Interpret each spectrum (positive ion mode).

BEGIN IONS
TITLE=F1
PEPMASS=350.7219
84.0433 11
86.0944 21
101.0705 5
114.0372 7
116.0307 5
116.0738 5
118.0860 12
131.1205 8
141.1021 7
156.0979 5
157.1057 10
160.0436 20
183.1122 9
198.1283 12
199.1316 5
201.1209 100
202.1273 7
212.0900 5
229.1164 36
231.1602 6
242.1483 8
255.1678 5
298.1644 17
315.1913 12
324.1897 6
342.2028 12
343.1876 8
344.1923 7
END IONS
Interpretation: By mass alone: 141.1021 C7H13N2O+, 118.0860 C5H12NO2+, 101.0705 C4H9N2O+. Formula: undetermined. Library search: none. Retention 268 s.

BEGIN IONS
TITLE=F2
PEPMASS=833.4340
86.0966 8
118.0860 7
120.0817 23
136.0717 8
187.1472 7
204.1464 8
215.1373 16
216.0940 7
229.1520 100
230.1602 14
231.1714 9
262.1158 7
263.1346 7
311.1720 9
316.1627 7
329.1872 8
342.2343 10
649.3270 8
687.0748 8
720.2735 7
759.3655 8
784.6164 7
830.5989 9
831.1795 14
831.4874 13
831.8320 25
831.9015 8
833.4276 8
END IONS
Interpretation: By mass alone: 118.0860 C5H12NO2+, 86.0966 C5H12N+. Formula: undetermined. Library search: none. Retention 279 s.

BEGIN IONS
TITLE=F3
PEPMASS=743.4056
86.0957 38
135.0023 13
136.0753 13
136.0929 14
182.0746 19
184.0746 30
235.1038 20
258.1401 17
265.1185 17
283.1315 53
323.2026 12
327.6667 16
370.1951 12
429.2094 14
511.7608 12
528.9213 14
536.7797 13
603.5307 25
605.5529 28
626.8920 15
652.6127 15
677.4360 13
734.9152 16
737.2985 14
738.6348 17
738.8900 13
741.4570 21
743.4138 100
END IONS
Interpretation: By mass alone: 136.0753 C8H10NO+, 86.0957 C5H12N+. Formula: undetermined. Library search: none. Retention 335 s.

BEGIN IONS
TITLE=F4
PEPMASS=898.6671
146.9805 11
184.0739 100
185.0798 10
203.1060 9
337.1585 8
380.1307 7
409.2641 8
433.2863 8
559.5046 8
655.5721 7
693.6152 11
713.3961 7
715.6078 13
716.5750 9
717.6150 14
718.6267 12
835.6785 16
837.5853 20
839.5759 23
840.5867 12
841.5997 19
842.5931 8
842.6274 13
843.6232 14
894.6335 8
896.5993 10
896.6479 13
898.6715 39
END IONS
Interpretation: Tentative composition C54H93NO7P+. This scan alone may not settle the call. Retention 633 s.

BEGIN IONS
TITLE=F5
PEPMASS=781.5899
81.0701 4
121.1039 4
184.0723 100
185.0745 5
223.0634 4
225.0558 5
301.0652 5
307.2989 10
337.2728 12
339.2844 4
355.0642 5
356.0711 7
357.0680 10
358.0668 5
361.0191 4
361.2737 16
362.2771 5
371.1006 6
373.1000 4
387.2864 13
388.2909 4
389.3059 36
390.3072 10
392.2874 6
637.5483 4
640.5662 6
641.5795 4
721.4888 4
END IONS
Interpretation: Tentative composition C45H83NO7P+. What was isolated is the M+1 isotope of that ion. (p = 0.79). Retention 644 s.

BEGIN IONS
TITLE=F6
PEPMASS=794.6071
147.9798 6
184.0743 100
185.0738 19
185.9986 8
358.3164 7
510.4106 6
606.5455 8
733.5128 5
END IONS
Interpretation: Ion C46H85NO7P+, likely [M+H]+ of C46H84NO7P; structure open. This scan alone may not settle the call. (p = 0.75). Retention 708 s.
Annotated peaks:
m/z 147.9798 C3H3NO4P+

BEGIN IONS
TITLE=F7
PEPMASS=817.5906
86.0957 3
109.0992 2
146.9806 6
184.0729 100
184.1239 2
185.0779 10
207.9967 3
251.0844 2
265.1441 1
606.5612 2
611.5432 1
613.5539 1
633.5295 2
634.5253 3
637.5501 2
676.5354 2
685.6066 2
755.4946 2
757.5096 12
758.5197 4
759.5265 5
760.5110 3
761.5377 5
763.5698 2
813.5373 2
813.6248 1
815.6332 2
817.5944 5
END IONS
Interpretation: Tentative composition C48H83NO7P+. What was isolated is the M+1 isotope of that ion. (p = 0.62). Retention 779 s.

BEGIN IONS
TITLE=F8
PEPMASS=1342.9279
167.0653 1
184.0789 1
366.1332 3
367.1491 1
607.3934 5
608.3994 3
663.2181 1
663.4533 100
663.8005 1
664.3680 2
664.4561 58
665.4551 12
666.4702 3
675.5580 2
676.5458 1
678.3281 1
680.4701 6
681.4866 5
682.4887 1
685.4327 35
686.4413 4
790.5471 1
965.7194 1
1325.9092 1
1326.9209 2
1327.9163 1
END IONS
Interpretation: Tentative composition C84H130NO8P2+. This ion alone may not settle the call. Some main peaks are unassigned, so the spectrum may be mixed. Retention 790 s.

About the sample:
Organism: Homo sapiens
Instrument: maXis
Preparation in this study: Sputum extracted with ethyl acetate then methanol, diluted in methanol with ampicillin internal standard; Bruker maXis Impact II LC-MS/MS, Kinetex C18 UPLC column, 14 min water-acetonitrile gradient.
Sample: clinical group: cystic fibrosis; method: Bruker maXis Impact II, C18 reversed-phase LC-MS/MS; material: sputum; extract: ethyl acetate and methanol
Study: Longitudinal CF Sputum Samples
